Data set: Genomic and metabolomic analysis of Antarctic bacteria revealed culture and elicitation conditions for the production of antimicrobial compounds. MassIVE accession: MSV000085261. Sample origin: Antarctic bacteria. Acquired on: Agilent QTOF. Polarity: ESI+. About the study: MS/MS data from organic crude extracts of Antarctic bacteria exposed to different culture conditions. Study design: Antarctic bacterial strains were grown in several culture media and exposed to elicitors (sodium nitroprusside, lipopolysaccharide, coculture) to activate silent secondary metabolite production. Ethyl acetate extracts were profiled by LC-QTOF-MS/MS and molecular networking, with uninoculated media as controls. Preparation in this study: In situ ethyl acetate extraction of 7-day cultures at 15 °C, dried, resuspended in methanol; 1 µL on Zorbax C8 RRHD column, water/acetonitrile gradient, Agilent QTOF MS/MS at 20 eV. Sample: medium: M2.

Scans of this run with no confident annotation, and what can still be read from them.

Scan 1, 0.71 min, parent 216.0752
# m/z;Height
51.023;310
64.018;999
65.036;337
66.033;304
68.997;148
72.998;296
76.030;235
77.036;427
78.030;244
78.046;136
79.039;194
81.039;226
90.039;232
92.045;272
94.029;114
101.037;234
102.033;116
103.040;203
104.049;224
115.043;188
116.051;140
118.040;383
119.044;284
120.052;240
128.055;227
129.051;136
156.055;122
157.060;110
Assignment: Ion formula probably C11H10N3O2+. A better scan would help confirm this. Confidence 0.84.
Peak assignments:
m/z 51.023 C4H3+ loss of C7H7N3O2
m/z 64.018 C4H2N+ loss of C7H8N2O2
m/z 66.033 C4H4N+ loss of C7H6N2O2
m/z 68.997 C3HO2+ loss of C8H9N3
m/z 94.029 C5H4NO+ loss of C6H6N2O
m/z 101.037 C8H5+ loss of C3H5N3O2
m/z 102.033 C7H4N+ loss of C4H6N2O2
m/z 104.049 C7H6N+ loss of C4H4N2O2
m/z 118.040 C6H4N3+ loss of C5H6O2
m/z 156.055 C9H6N3+ loss of C2H4O2

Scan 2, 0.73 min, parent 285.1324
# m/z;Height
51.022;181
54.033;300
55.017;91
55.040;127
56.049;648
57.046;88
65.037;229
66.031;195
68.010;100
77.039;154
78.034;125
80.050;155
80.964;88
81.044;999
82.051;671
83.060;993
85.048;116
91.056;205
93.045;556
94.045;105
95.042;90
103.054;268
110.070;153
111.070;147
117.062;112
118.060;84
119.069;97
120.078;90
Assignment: By mass alone: 119.069 C5H11O3+, 80.050 C5H6N+, 78.034 C5H4N+, 77.039 C6H5+, 57.046 C2H5N2+, 56.049 C3H6N+, 55.017 C3H3O+, 54.033 C3H4N+. Candidate ion formulas, none certain: C15H17N4O2+ (score 0.12, explains 78%). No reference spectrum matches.

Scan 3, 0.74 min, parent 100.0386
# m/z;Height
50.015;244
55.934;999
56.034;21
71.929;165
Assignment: Composition C4H6NO2+; not identified further. A better scan would help confirm this. Some main peaks are unassigned, so the spectrum may be mixed.

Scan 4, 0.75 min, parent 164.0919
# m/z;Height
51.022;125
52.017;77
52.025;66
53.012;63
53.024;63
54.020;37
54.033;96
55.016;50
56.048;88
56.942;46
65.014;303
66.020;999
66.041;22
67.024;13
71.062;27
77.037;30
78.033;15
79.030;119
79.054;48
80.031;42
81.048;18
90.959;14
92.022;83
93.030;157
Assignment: Likely 6-dimethylaminopurine, CN(C)c1ncnc2nc[nH]c12 (C7H9N5, [M+H]+). Confidence 0.84.
Chance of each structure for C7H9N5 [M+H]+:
6-dimethylaminopurine, CN(C)c1ncnc2nc[nH]c12 (84%)
other (16%)
Peak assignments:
m/z 51.022 C4H3+ loss of C3H7N5
m/z 52.017 C3H2N+ loss of C4H8N4
m/z 53.012 C2HN2+ loss of C5H9N3
m/z 54.033 C3H4N+ loss of C4H6N4
m/z 56.048 C3H6N+ loss of C4H4N4
m/z 65.014 C3HN2+ loss of C4H9N3
m/z 79.030 C4H3N2+ loss of C3H7N3

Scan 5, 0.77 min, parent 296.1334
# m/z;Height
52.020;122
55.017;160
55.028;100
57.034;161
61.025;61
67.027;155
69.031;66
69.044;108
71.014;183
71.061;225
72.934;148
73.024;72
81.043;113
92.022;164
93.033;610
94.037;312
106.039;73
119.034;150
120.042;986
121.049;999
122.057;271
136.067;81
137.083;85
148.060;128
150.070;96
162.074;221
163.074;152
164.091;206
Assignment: Likely N6,N6-Dimethyladenosine, CN(C)c1ncnc2c1ncn2C1OC(CO)C(O)C1O (C12H17N5O4, [M+H]+). Confidence 0.75.
Chance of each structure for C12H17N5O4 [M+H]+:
N6,N6-Dimethyladenosine, CN(C)c1ncnc2c1ncn2C1OC(CO)C(O)C1O (75%)
other (25%)
Peak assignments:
m/z 55.017 C3H3O+
m/z 55.028 C2H3N2+
m/z 57.034 C3H5O+
m/z 69.044 C3H5N2+
m/z 71.061 C3H7N2+
m/z 81.043 C4H5N2+
m/z 93.033 C6H5O+
m/z 106.039 C5H4N3+ loss of C7H14N2O4
m/z 121.049 C4H9O4+ loss of C8H9N5
m/z 137.083 C6H9N4+ loss of C6H9NO4

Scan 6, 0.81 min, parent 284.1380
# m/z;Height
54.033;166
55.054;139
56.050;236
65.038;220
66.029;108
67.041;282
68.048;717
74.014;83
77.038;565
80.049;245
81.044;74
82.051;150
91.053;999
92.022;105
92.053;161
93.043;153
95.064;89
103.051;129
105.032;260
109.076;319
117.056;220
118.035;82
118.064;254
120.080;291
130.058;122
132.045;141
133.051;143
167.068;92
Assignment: Ion C16H18N3O2+, likely [M+H]+ of C16H17N3O2; structure open. Confidence 0.76.
Peak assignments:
m/z 54.033 C3H4N+
m/z 55.054 C4H7+
m/z 56.050 C3H6N+
m/z 65.038 C5H5+
m/z 68.048 C4H6N+
m/z 77.038 C6H5+
m/z 80.049 C5H6N+
m/z 81.044 C4H5N2+
m/z 91.053 C7H7+ loss of C9H11N3O2
m/z 93.043 C5H5N2+ loss of C11H13NO2
m/z 103.051 C3H7N2O2+ loss of C13H11N
m/z 109.076 C6H9N2+ loss of C10H9NO2
m/z 118.064 C8H8N+ loss of C8H10N2O2
m/z 120.080 C8H10N+ loss of C8H8N2O2
m/z 132.045 C8H6NO+ loss of C8H12N2O

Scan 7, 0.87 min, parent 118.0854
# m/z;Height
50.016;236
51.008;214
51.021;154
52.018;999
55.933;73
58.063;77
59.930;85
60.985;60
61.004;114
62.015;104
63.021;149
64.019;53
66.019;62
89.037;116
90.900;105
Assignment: Composition C5H12NO2+; not identified further. A better scan would help confirm this. Confidence 0.93.
Peak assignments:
m/z 52.018 C3H2N+ loss of C2H10O2

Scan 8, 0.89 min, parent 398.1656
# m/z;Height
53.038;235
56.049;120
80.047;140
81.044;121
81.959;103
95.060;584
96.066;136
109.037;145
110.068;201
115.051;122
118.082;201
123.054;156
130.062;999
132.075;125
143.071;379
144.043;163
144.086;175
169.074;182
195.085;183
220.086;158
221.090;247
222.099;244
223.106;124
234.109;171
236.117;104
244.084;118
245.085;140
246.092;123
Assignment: Mass differences fit C8H13NO5 to 195.085. By mass alone: 95.060 C5H7N2+, 56.049 C3H6N+. No confident formula. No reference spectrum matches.

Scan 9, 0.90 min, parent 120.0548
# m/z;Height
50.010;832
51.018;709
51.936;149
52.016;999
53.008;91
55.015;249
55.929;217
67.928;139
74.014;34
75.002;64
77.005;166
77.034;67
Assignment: Ion formula probably C6H6N3+. A better scan would help confirm this. Some main peaks are unassigned, so the spectrum may be mixed.

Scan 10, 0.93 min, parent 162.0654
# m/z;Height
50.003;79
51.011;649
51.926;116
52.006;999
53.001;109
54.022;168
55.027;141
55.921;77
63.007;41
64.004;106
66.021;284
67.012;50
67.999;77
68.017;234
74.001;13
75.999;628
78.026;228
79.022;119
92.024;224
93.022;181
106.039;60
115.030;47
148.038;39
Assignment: Ion C8H8N3O+, likely [M+H]+ of C8H7N3O; structure open. A better scan would help confirm this. Confidence 0.90.
Peak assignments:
m/z 50.003 C3N+ loss of C5H8N2O
m/z 53.001 C3HO+ loss of C5H7N3
m/z 92.024 C4H2N3+ loss of C4H6O
m/z 106.039 C5H4N3+ loss of C3H4O

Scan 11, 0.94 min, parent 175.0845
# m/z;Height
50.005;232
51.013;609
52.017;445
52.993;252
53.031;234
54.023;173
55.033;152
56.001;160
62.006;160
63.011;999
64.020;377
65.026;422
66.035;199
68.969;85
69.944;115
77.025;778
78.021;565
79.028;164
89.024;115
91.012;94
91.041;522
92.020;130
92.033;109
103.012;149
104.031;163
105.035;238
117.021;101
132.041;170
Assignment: Ion C10H11N2O+, likely [M+H]+ of C10H10N2O; structure open. A better scan would help confirm this. Confidence 0.75.
Chance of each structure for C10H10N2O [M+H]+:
edaravone, CC1=NN(c2ccccc2)C(=O)C1 (8%)
6-Phenyl-2,3,4,5-tetrahydropyridazin-3-one, O=C1CCC(c2ccccc2)=NN1 (6%)
5-[2-(1,2,3,4-tetrahydropyridin-2-yl)ethynyl]-1,2-oxazole, C(#CC1CCC=CN1)c1ccno1 (3%)
other (83%)
Peak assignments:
m/z 52.017 C3H2N+ loss of C7H9NO
m/z 66.035 C4H4N+ loss of C6H7NO

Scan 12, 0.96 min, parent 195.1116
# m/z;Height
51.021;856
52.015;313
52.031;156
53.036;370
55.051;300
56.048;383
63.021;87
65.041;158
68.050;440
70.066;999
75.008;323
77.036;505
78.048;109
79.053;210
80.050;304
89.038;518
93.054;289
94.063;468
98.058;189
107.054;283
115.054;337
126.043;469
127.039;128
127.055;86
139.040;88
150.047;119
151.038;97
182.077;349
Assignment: Ion formula probably C10H15N2O2+. Confidence 0.83.
Peak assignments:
m/z 51.021 C4H3+ loss of C6H12N2O2
m/z 56.048 C3H6N+ loss of C7H9NO2
m/z 68.050 C4H6N+ loss of C6H9NO2
m/z 70.066 C4H8N+ loss of C6H7NO2
m/z 79.053 C6H7+ loss of C4H8N2O2
m/z 80.050 C5H6N+ loss of C5H9NO2
m/z 89.038 C7H5+ loss of C3H10N2O2
m/z 94.063 C6H8N+ loss of C4H7NO2
m/z 115.054 C9H7+ loss of CH8N2O2

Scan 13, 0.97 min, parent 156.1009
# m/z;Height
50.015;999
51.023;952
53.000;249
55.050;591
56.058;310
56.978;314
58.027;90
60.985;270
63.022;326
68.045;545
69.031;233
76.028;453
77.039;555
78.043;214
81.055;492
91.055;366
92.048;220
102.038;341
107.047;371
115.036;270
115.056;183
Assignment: Ion C8H14NO2+, likely [M+H]+ of C8H13NO2; structure open. Some main peaks are unassigned, so the spectrum may be mixed.

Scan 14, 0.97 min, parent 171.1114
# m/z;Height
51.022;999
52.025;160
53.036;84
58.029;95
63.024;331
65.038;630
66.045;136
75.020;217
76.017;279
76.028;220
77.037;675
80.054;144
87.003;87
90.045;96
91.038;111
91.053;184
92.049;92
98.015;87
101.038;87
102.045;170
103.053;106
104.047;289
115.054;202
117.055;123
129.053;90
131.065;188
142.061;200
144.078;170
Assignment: Ion formula probably C8H15N2O2+. Confidence 0.61.
Peak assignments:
m/z 51.022 C4H3+ loss of C4H12N2O2
m/z 58.029 C2H4NO+ loss of C6H11NO
m/z 63.024 C5H3+ loss of C3H12N2O2
m/z 65.038 C5H5+ loss of C3H10N2O2
m/z 77.037 C6H5+ loss of C2H10N2O2
m/z 91.053 C7H7+ loss of CH8N2O2
m/z 92.049 C6H6N+ loss of C2H9NO2

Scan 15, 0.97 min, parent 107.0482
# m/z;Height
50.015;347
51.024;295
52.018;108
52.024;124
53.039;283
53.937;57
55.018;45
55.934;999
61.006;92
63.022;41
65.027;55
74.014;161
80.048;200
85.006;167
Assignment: Composition C7H7O+; not identified further. A better scan would help confirm this. Some main peaks are unassigned, so the spectrum may be mixed.

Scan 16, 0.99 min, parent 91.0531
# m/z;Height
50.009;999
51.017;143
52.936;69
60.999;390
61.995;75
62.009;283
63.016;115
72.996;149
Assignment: Ion formula probably C7H7+. A better scan would help confirm this. Some main peaks are unassigned, so the spectrum may be mixed.

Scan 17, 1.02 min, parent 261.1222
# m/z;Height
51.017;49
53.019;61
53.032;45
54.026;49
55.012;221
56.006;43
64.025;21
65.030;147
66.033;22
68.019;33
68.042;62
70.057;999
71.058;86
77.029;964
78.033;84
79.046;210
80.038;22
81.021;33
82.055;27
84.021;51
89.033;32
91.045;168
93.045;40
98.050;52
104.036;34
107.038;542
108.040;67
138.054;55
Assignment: Ion formula probably C14H17N2O3+. A better scan would help confirm this. Some main peaks are unassigned, so the spectrum may be mixed.

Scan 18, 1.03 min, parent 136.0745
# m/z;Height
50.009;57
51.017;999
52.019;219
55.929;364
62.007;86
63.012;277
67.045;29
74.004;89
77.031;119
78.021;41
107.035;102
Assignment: Ion formula probably C8H10NO+. A better scan would help confirm this. Some main peaks are unassigned, so the spectrum may be mixed.

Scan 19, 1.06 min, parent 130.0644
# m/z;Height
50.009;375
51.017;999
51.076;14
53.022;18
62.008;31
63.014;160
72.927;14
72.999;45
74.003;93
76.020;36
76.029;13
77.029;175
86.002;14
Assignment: Ion formula probably C9H8N+. Some main peaks are unassigned, so the spectrum may be mixed.
